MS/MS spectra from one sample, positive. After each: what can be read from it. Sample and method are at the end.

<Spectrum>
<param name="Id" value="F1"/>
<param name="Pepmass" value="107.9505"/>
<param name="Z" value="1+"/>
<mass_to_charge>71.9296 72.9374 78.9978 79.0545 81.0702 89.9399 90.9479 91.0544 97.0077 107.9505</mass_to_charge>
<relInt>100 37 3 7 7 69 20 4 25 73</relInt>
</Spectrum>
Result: Likely inorganic or metal-containing ion. (p = 0.80). It comes off at 2.3 min.

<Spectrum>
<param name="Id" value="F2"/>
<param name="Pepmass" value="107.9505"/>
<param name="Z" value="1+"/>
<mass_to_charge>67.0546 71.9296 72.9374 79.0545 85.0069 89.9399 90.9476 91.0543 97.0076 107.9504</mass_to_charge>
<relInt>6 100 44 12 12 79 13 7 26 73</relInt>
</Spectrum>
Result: Likely inorganic or metal-containing ion. (p = 0.80). It comes off at 2.8 min.

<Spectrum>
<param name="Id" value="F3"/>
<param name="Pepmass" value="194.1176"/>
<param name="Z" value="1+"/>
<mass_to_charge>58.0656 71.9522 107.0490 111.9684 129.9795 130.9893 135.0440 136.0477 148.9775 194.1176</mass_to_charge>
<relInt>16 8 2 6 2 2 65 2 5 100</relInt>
<annotation>"C3H8N+" "" "" "" "" "" "C8H7O2+ (loss of C3H9N)" "" "" "precursor"</annotation>
</Spectrum>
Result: Ion C11H16NO2+, likely [M]+ of C11H16NO2; structure open. This scan alone may not settle the call. (p = 0.76). It comes off at 2.6 min.
Structure candidates for C11H16NO2 [M]+, most likely first: 0.43 (4-carboxyphenyl)methyl-trimethylazanium, C[N+](C)(C)Cc1ccc(C(=O)O)cc1 | 0.03 (3-carboxyphenyl)methyl-trimethylazanium, C[N+](C)(C)Cc1cccc(C(=O)O)c1 | 0.54 something else

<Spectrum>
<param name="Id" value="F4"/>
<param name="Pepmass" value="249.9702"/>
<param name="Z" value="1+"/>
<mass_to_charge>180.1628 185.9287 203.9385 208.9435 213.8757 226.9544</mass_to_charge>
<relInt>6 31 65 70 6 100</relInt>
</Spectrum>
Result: Likely inorganic or metal-containing ion. (p = 0.80). It comes off at 2.3 min.

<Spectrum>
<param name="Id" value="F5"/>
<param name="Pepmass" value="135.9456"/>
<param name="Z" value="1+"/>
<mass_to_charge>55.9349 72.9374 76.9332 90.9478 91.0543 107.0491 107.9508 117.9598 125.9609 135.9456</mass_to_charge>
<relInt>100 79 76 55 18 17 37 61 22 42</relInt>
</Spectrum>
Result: Likely inorganic or metal-containing ion. (p = 0.80). It comes off at 2.6 min.

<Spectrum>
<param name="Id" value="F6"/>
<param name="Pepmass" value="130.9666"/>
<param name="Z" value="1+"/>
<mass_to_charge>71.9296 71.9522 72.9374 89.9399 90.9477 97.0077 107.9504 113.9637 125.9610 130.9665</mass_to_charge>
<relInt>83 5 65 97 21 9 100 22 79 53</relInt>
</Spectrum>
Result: Likely inorganic or metal-containing ion. (p = 0.80). It comes off at 2.6 min.

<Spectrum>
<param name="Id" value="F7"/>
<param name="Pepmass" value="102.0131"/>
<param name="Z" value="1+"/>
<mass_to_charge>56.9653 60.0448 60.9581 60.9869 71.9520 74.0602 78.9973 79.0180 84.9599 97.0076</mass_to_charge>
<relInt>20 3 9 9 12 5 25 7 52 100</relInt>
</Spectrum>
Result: Likely inorganic or metal-containing ion. (p = 0.80). It comes off at 2.7 min.

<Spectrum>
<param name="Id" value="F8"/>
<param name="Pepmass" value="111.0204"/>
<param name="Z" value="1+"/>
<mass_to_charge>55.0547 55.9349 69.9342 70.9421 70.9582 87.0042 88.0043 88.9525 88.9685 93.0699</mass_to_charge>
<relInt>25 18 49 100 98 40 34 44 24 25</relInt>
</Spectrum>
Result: Likely inorganic or metal-containing ion. (p = 0.80). It comes off at 2.4 min.

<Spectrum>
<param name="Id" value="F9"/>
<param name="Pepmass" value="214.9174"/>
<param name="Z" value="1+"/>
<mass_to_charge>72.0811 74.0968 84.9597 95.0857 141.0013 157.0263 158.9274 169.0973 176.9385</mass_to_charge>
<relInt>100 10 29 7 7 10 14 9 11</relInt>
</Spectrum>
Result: Likely inorganic or metal-containing ion. This scan alone may not settle the call. (p = 0.78). It comes off at 2.5 min.

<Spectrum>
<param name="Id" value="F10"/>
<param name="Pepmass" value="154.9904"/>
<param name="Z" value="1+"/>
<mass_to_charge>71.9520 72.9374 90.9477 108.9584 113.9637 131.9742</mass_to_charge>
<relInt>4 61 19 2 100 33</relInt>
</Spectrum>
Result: Likely inorganic or metal-containing ion. (p = 0.80). It comes off at 2.6 min.

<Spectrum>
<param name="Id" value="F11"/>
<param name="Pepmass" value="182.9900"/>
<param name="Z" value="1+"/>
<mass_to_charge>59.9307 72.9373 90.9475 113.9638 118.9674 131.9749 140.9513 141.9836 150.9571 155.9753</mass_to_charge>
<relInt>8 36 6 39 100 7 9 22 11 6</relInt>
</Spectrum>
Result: Likely inorganic or metal-containing ion. (p = 0.80). It comes off at 2.6 min.

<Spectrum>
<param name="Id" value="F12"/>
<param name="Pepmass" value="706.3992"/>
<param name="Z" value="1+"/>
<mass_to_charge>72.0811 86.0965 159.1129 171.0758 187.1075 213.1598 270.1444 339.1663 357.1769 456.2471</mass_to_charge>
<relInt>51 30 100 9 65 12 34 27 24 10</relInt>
<annotation>"C4H10N+" "C5H12N+" "C7H15N2O2+" "C7H11N2O3+" "C8H15N2O3+" "C11H21N2O2+" "C12H20N3O4+" "" "" ""</annotation>
</Spectrum>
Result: Tentative composition C30H56N7O12+. This scan alone may not settle the call. (p = 0.73). It comes off at 2.6 min.
Structure candidates for C30H55N7O12 [M+H]+, most likely first: 0.11 CC(C)CC(NC(=O)C(NC(=O)C(CO)NC(=O)C(NC(=O)C(NC(=O)C(N)CO)C(C)C)C(C)O)C(C)C)C(=O)NC(C(=O)O)C(C)O (in silico) | 0.89 something else

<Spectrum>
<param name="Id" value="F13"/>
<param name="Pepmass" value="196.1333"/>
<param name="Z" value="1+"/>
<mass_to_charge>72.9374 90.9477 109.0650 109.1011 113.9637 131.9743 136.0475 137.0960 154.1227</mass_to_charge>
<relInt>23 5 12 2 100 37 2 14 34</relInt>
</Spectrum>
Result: Tentative composition C11H18NO2+. Some main peaks are unassigned, so the spectrum may be mixed. It comes off at 2.8 min.

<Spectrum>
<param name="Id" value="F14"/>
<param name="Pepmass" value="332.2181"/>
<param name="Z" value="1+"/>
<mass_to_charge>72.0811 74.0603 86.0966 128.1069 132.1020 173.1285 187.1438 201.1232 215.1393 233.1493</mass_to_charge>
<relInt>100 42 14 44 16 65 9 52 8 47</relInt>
<annotation>"C4H10N+" "C3H8NO+" "C5H12N+" "C7H14NO+" "C6H14NO2+" "C8H17N2O2+" "C9H19N2O2+" "C9H17N2O3+" "C10H19N2O3+" "C10H21N2O4+ (loss of C5H9NO)"</annotation>
</Spectrum>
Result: Ion C15H30N3O5+, likely [M+H]+ of C15H29N3O5; structure open. Likely class: Polypeptides. (p = 1.00). It comes off at 2.4 min.
Structure candidates for C15H29N3O5 [M+H]+, most likely first: 0.16 Val-Thr-Leu, CC(C)CC(NC(=O)C(NC(=O)C(N)C(C)C)C(C)O)C(=O)O | 0.06 Val-Thr-Ile, CCC(C)C(NC(=O)C(NC(=O)C(N)C(C)C)C(C)O)C(=O)O | 0.78 something else

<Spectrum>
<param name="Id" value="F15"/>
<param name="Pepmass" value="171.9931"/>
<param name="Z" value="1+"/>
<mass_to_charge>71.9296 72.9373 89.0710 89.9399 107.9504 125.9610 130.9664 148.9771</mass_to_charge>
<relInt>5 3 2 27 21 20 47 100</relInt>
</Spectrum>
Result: Likely inorganic or metal-containing ion. (p = 0.80). It comes off at 2.6 min.

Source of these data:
Source: Mus musculus
MS platform: Q Exactive
Method: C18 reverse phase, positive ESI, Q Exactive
Sex: female
Extract: methanol-water (1:1)
Material: adrenal gland
Data set: ABX 3D Mouse Plates 17-21
Accession: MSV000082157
